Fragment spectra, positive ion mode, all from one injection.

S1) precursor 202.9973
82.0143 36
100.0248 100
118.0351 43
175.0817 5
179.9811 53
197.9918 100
Probably not a sample metabolite as such: magnesium adduct ion, MgC4H7N2O4S+. Observed at 57 s.

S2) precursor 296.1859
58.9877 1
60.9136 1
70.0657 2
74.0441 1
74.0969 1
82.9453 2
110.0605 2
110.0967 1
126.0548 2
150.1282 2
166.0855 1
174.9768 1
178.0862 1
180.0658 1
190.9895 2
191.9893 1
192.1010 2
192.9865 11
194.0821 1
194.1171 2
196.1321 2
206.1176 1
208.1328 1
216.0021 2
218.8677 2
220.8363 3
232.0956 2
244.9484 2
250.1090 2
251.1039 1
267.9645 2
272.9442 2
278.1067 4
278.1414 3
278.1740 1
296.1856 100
Tentative composition C16H26NO4+. Observed at 58 s.

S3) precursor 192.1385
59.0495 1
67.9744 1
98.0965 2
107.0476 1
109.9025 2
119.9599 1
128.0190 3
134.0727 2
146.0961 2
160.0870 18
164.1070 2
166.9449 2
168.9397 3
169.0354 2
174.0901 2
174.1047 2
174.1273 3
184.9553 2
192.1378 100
Tentative composition C12H18NO+. Observed at 58 s.

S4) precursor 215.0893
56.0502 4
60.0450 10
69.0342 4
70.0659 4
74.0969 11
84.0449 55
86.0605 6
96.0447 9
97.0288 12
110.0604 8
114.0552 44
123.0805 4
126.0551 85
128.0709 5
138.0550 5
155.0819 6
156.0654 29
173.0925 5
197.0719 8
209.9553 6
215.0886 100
Fragments with one fitting formula: 173.0925 C7H13N2O3+, 155.0819 C7H11N2O2+, 138.0550 C7H8NO2+, 110.0604 C6H8NO+, 96.0447 C5H6NO+, 86.0605 C4H8NO+, 84.0449 C4H6NO+. Observed at 58 s.

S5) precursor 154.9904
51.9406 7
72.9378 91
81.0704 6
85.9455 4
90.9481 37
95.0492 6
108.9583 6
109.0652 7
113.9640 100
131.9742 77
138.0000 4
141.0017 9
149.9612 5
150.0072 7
Reads as inorganic or metal-containing ion. Observed at 59 s.

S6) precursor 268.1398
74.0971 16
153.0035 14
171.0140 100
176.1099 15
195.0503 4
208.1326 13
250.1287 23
Mass differences fit H2O to 250.1287. Fragments with one fitting formula: 74.0971 C4H12N+. Observed at 60 s.

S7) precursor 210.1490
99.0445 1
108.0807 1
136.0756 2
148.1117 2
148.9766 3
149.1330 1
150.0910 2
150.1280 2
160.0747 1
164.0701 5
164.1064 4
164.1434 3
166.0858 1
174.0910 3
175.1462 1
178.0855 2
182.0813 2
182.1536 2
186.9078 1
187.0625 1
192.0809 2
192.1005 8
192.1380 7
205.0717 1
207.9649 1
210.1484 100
Tentative composition C12H20NO2+. Observed at 60 s.

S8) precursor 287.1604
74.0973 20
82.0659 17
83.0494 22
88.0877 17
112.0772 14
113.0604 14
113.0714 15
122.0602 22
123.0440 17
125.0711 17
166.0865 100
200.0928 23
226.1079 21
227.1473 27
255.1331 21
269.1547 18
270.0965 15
Fragments with one fitting formula: 125.0711 C6H9N2O+, 123.0440 C7H7O2+, 122.0602 C7H8NO+, 113.0714 C5H9N2O+, 113.0604 C6H9O2+, 83.0494 C5H7O+. Ranked ion formulas (unconfirmed): C13H23N2O5+ 0.41. Observed at 60 s.

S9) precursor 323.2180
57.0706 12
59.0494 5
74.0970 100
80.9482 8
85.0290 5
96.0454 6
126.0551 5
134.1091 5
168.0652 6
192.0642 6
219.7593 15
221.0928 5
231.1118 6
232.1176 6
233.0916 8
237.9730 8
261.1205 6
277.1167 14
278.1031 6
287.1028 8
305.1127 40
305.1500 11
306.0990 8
Fragments with one fitting formula: 85.0290 C4H5O2+, 74.0970 C4H12N+, 59.0494 C3H7O+. Observed at 61 s.

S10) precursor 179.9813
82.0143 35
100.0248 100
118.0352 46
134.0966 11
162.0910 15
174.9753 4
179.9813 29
Mass differences fit SO3 to 100.0248. Observed at 62 s.

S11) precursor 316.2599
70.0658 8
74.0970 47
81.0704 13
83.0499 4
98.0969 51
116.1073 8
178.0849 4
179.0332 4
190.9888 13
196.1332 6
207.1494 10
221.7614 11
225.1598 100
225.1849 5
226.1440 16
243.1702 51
Fragments with one fitting formula: 116.1073 C6H14NO+, 98.0969 C6H12N+, 81.0704 C6H9+, 74.0970 C4H12N+. Ranked ion formulas (unconfirmed): C16H34N3O3+ 0.10. Observed at 63 s.

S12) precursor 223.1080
60.9909 1
93.0709 2 C7H9+
102.0222 2
122.0604 3 C7H8NO+
127.0736 4
128.0190 3
136.0760 2 C8H10NO+ (C3H5NO2 lost)
140.0709 4 C7H10NO2+ (C4H5NO lost)
163.0873 4 C9H11N2O+ (C2H4O2 lost)
164.9202 12
171.0512 2
176.8062 2
177.1026 21 C10H13N2O+ (CH2O2 lost)
178.0873 2 C10H12NO2+ (CH3NO lost)
179.0818 2 C9H11N2O2+ (C2H4O lost)
179.1183 2 C10H15N2O+ (CO2 lost)
181.9782 3
187.0866 2 C11H11N2O+ (2 H2O lost)
191.0812 2 C10H11N2O2+ (CH4O lost)
191.1178 2
195.0779 3 C9H11N2O3+ (C2H4 lost)
195.1138 2 C10H15N2O2+ (CO lost)
199.9263 3
199.9889 5
200.9239 4
200.9731 1
205.0622 8
205.0978 16 C11H13N2O2+ (H2O lost)
205.1335 4
206.0791 3
209.0111 2
217.9374 2
223.1081 100 precursor
Tentative composition C11H15N2O3+. Observed at 63 s.

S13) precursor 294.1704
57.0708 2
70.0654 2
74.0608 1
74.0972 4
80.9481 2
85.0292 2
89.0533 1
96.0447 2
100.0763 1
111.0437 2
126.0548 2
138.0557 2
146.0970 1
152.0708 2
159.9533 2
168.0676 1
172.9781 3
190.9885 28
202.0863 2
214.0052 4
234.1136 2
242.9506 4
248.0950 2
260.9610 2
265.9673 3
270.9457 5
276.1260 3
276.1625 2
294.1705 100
Fragments with one fitting formula: 152.0708 C8H10NO2+, 146.0970 C10H12N+, 138.0557 C7H8NO2+, 126.0548 C6H8NO2+, 100.0763 C5H10NO+, 96.0447 C5H6NO+, 70.0654 C4H8N+. Observed at 64 s.

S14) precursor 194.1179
58.0658 3 C3H8N+
72.9379 3
95.0607 2
113.9639 10
120.0809 2 C8H10N+ (C3H6O2 lost)
121.0888 6 C8H11N+•
124.0762 1 C7H10NO+ (C4H6O lost)
126.0911 1 C7H12NO+ (C4H4O lost)
126.9082 1
131.9746 7
134.0606 2 C8H8NO+ (C3H8O lost)
134.0964 1 C9H12N+ (C2H4O2 lost)
135.0442 6 C8H7O2+ (C3H9N lost)
138.0666 3
141.9704 1
148.0760 3 C9H10NO+ (C2H6O lost)
148.1127 1 C10H14N+ (CH2O2 lost)
149.0595 2 C9H9O2+ (C2H7N lost)
152.0708 3 C8H10NO2+ (C3H6 lost)
152.1071 2 C9H14NO+ (C2H2O lost)
162.0681 2 C10H10O2+•
163.0623 2
170.9740 2
176.0713 5
176.1068 8 C11H14NO+ (H2O lost)
181.0728 3
183.0587 1
194.1185 100 precursor
Tentative composition C11H16NO2+. A better scan would help confirm this. Observed at 64 s.

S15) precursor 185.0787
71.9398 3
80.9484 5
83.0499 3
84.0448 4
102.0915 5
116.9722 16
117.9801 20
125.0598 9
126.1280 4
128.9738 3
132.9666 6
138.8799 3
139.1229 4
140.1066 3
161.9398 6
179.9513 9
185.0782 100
Unassigned. Observed at 65 s.

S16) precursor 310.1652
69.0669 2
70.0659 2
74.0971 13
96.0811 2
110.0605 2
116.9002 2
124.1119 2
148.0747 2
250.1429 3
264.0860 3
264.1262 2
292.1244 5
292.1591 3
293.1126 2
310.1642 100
Tentative composition C16H24NO5+. A better scan would help confirm this. Observed at 65 s.

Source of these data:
Source given for the study: environmental samples
Instrument: Q Exactive
Material: seawater dissolved organic matter (PPL extract)
Method: LC-MS/MS positive mode, Q Exactive
Setting: shipboard incubation experiment
Data set: LC-MS/MS based (pos mode) non-targeted Metabolomics from PPL solid-extracted DOM from EXPORTS ReRun
Repository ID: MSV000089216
